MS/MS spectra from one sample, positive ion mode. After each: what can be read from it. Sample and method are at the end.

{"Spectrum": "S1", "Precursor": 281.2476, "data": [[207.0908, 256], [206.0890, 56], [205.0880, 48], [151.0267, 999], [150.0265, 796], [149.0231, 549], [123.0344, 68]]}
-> Best ion formula, uncertain: C18H33O2+. Possibly formed in the source. Much of the strong signal is not assigned to this ion. Eluted at 3.1 min.

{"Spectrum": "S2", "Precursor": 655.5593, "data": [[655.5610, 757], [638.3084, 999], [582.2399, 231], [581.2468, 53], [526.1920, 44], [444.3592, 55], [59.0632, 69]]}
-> Best ion formula, uncertain: C38H75N2O6+. This ion alone may not settle the call. Eluted at 3.0 min.

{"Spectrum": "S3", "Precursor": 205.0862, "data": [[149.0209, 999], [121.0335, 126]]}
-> Ion formula C12H13O3+; adduct and structure open. Much of the strong signal is not assigned to this ion. Eluted at 3.4 min.

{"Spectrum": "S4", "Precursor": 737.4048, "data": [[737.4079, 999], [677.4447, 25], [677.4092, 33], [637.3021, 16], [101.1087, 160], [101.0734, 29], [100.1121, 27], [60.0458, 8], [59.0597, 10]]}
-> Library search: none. No formula scored well. Small ions: 100.1121 C6H14N+, 59.0597 C2H7N2+. Eluted at 2.6 min.

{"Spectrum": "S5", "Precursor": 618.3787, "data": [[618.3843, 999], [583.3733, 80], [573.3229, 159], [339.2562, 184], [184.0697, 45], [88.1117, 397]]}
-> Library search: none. No formula scored well. Precursor loses C2H7N to 573.3229. Small ions: 88.1117 C5H14N+. Eluted at 3.1 min.

{"Spectrum": "S6", "Precursor": 488.3107, "data": [[488.3127, 999, "C23H48NNaO6P+ (precursor)"], [445.2917, 59], [445.2831, 117], [445.2665, 518, "C21H43NaO6P+ (C2H5N lost)"], [439.3224, 58], [407.3178, 56], [389.3177, 27, "C22H46O3P+ (CH2NNaO3 lost)"]]}
-> Tentatively the lipid LPE O-18:1 (C23H48NO6P, [M+Na]+). Eluted at 2.9 min.

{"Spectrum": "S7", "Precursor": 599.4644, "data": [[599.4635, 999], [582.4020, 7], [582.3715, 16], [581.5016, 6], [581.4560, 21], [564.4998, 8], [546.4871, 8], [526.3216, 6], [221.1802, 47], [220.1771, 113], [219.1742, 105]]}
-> Best ion formula, uncertain: C36H64NaO5+. This ion alone may not settle the call. Eluted at 3.3 min.

{"Spectrum": "S8", "Precursor": 574.4838, "data": [[574.4790, 872, "C36H64NO4+ (precursor)"], [557.4569, 713, "C36H61O4+ (NH3 lost)"], [556.4287, 63], [539.4364, 101], [279.2316, 137, "C18H31O2+"], [279.1589, 999, "C16H23O4+"], [277.2169, 197, "C18H29O2+"], [205.0852, 348, "C12H13O3+"], [149.0220, 505]]}
-> Best ion formula, uncertain: C36H64NO4+. Eluted at 3.5 min.

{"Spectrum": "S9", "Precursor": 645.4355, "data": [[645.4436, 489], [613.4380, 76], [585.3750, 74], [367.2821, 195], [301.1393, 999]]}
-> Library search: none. Formula candidates: C36H62NaO8+ (71% of fragment height). Eluted at 3.2 min.

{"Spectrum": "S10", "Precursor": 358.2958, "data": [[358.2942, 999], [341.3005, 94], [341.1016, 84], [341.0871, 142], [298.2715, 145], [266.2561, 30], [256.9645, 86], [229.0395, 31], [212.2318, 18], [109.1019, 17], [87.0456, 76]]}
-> Best ion formula, uncertain: C20H40NO4+. This spectrum alone may not be enough to confirm it. Eluted at 2.8 min.

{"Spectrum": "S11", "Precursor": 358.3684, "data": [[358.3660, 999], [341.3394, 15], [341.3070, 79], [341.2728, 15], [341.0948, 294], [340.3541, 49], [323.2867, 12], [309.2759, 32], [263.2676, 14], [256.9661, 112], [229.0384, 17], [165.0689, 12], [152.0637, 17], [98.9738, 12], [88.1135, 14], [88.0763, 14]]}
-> Best ion formula, uncertain: C22H48NO2+. Eluted at 3.5 min.

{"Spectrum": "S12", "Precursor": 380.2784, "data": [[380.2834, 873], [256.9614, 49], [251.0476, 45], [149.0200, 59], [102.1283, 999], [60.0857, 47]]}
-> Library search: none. Formula candidates: C22H38NO4+ (35% of fragment height). Small ions: 102.1283 C6H16N+. Eluted at 2.8 min.

{"Spectrum": "S13", "Precursor": 466.3292, "data": [[466.3269, 999, "C23H49NO6P+ (precursor)"], [448.3304, 25], [448.3120, 76], [431.3562, 13], [423.2929, 17], [392.2877, 29], [312.3245, 109, "C20H42NO+"], [294.3138, 192, "C20H40N+"]]}
-> Likely the lipid LPE O-18:1 (C23H48NO6P, [M+H]+). A better scan would help confirm this. Eluted at 2.9 min.

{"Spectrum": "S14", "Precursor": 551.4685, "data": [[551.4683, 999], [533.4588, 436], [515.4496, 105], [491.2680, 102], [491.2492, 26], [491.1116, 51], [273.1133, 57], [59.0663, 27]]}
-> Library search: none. Formula candidates: C35H59N4O+ (43% of fragment height). Precursor loses H2O to 533.4588. Eluted at 3.1 min.

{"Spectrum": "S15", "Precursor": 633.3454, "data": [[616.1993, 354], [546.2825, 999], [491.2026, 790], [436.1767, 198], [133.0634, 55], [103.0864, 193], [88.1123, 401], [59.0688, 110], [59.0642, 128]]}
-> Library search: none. No formula scored well. Small ions: 103.0864 C4H11N2O+, 88.1123 C5H14N+. Eluted at 3.0 min.

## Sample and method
Study design: Lipidomics of HuH-7_Lok liver cells with stable overexpression of NAFLD-associated genes (TM6SF2 wild type and E167K variant) or antisense knockdown, grown in delipidated serum medium and loaded with oleic acid. The design compares variant and wild-type overexpression with vector controls, and knockdown with scrambled controls.
Method: positive mode QTOF
Run type: pooled QC
Title: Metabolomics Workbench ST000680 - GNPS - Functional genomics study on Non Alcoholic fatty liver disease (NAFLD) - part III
Keywords: Metabolomics Workbench, ST000680, MS analysis
